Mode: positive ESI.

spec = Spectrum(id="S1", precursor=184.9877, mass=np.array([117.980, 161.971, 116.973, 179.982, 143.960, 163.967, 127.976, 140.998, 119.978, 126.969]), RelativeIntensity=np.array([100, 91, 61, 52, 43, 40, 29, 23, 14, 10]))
Reads as inorganic or metal-containing ion. It comes off at 880 s.

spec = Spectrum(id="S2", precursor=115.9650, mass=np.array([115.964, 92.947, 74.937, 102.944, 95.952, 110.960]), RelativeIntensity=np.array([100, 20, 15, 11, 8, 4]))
Reads as inorganic or metal-containing ion. It comes off at 880 s.

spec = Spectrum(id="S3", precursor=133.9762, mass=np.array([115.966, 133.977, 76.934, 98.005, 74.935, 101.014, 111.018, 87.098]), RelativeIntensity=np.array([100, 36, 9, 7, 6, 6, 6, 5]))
Reads as inorganic or metal-containing ion. A better scan would help confirm this. It comes off at 880 s.

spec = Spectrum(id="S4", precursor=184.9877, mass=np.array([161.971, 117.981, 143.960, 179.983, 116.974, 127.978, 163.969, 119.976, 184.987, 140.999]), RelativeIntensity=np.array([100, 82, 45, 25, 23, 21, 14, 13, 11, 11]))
Reads as inorganic or metal-containing ion. It comes off at 881 s.

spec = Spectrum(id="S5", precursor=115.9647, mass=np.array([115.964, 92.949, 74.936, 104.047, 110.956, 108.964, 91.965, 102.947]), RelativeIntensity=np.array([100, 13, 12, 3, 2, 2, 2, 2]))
Reads as inorganic or metal-containing ion. It comes off at 882 s.

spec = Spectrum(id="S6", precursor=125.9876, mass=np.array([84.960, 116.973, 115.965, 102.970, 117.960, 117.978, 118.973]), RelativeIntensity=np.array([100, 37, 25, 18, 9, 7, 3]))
Reads as inorganic or metal-containing ion. It comes off at 883 s.

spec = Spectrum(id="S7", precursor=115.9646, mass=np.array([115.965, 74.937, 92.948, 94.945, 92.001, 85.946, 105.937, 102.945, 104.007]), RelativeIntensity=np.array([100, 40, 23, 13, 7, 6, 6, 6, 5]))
Reads as inorganic or metal-containing ion. It comes off at 883 s.

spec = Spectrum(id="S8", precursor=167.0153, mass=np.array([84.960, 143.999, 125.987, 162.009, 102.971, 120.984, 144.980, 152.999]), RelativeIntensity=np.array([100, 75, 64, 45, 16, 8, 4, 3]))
Reads as manganese adduct ion (MnC6H10NO+). It comes off at 884 s.

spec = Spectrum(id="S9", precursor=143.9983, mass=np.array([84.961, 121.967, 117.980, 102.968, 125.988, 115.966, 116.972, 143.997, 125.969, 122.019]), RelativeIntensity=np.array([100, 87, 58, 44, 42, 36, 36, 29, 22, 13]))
Reads as inorganic or metal-containing ion. It comes off at 885 s.

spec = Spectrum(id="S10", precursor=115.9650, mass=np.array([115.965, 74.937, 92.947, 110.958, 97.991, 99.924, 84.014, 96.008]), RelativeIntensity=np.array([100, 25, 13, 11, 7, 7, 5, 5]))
Reads as nickel adduct ion (NiC2H4NO+). It comes off at 885 s.

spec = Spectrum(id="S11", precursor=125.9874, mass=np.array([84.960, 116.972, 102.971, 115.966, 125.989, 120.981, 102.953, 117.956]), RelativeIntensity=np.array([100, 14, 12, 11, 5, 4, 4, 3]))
Reads as inorganic or metal-containing ion. It comes off at 886 s.

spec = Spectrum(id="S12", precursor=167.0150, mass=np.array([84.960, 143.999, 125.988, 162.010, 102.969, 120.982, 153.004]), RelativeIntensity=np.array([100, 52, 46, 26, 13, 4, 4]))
Reads as manganese adduct ion (MnC6H10NO+). It comes off at 886 s.

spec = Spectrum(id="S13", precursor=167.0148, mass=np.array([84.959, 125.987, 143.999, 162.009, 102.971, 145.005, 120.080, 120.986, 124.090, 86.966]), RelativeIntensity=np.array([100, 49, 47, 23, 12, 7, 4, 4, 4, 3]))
Reads as manganese adduct ion (MnC6H10NO+). It comes off at 887 s.

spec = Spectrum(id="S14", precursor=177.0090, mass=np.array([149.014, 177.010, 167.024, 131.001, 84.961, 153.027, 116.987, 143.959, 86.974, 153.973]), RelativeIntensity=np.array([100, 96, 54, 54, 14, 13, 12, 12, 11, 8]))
Reads as metal adduct ion. A better scan would help confirm this. It comes off at 887 s.

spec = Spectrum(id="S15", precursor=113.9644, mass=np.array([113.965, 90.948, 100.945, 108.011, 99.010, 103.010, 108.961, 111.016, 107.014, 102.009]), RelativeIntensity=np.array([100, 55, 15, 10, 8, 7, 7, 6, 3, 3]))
Reads as inorganic or metal-containing ion. It comes off at 888 s.

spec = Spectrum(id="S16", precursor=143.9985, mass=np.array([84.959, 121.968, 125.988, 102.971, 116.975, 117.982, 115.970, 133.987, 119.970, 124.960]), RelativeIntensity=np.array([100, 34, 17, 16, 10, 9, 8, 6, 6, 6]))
Reads as inorganic or metal-containing ion. It comes off at 888 s.

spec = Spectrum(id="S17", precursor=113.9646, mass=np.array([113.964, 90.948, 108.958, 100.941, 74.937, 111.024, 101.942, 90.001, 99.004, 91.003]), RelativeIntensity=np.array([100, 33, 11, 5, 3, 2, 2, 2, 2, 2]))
Reads as inorganic or metal-containing ion. It comes off at 889 s.

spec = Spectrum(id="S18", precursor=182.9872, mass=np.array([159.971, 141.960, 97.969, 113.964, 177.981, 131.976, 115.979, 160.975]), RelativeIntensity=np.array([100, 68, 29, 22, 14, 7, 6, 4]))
Reads as inorganic or metal-containing ion. It comes off at 889 s.

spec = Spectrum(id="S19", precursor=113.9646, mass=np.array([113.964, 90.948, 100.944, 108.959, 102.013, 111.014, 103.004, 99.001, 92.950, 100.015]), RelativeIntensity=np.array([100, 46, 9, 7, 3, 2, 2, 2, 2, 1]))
Reads as iron adduct ion (FeC2H4NO+). It comes off at 890 s.

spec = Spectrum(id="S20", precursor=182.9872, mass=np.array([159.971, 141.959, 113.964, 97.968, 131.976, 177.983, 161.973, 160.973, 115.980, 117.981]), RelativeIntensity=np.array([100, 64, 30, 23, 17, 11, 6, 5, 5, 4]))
Reads as inorganic or metal-containing ion. It comes off at 890 s.

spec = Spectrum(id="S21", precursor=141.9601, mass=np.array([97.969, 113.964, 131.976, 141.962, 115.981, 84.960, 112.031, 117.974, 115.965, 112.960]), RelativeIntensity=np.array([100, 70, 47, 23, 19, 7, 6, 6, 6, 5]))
Reads as inorganic or metal-containing ion. It comes off at 890 s.

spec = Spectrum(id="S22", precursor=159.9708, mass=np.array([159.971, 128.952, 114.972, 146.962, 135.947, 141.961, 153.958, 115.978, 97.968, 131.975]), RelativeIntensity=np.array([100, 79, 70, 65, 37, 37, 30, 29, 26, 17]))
Reads as inorganic or metal-containing ion. It comes off at 891 s.

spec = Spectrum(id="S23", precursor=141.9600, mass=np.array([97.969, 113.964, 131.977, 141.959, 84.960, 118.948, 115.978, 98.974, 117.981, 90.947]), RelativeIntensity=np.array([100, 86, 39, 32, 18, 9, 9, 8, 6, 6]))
Reads as inorganic or metal-containing ion. It comes off at 891 s.

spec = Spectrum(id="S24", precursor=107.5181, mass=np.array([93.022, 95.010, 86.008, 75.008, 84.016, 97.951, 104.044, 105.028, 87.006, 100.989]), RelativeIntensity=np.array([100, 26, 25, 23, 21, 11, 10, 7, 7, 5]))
Unassigned. It comes off at 891 s.

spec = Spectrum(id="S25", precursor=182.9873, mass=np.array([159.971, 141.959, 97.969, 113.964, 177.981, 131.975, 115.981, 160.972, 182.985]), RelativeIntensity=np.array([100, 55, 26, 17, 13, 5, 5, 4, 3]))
Reads as inorganic or metal-containing ion. It comes off at 892 s.

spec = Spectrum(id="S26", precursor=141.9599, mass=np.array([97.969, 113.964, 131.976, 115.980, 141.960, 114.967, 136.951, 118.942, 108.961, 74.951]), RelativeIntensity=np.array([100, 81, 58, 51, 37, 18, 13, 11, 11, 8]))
Reads as inorganic or metal-containing ion. It comes off at 892 s.

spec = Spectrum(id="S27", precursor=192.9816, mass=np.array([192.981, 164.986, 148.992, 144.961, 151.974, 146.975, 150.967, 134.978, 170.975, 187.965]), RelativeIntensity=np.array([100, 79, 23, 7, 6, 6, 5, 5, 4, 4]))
Reads as inorganic or metal-containing ion. A better scan would help confirm this. It comes off at 893 s.

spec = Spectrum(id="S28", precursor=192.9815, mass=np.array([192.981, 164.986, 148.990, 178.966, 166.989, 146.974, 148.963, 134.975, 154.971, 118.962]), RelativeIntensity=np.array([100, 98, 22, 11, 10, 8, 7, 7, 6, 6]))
Reads as inorganic or metal-containing ion. A better scan would help confirm this. It comes off at 893 s.

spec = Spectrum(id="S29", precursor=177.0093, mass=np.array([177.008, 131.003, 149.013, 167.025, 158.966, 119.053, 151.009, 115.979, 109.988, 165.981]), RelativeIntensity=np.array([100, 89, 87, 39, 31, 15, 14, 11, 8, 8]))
Reads as iron adduct ion (FeC4H11NO3+). A better scan would help confirm this. It comes off at 894 s.

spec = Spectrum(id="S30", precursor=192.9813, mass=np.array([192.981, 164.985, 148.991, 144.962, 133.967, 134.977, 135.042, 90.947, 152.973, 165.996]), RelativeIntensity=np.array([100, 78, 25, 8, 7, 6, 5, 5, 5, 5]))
Reads as inorganic or metal-containing ion. A better scan would help confirm this. It comes off at 895 s.

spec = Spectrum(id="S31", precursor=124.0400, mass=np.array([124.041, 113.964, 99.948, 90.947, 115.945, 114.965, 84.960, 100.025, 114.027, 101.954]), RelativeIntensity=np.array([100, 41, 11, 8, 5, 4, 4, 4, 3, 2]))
Reads as inorganic or metal-containing ion. It comes off at 897 s.

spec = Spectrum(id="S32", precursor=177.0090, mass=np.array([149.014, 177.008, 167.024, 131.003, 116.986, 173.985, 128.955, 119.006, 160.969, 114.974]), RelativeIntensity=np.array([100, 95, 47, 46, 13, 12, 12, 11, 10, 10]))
Reads as metal adduct ion. A better scan would help confirm this. It comes off at 897 s.

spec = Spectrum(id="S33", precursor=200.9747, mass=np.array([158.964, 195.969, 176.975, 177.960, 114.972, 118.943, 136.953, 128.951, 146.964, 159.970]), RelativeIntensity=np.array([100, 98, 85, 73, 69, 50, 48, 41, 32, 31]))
Reads as inorganic or metal-containing ion. It comes off at 897 s.

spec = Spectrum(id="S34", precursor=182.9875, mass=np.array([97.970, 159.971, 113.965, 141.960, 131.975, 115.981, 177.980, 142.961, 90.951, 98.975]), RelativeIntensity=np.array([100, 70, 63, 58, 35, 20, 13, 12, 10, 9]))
Reads as inorganic or metal-containing ion. It comes off at 898 s.

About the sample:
Mass spectrometer: maXis
This injection: run type: blank
Project: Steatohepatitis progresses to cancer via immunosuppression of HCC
Tags: HCC, NAFLD, NASH
Repository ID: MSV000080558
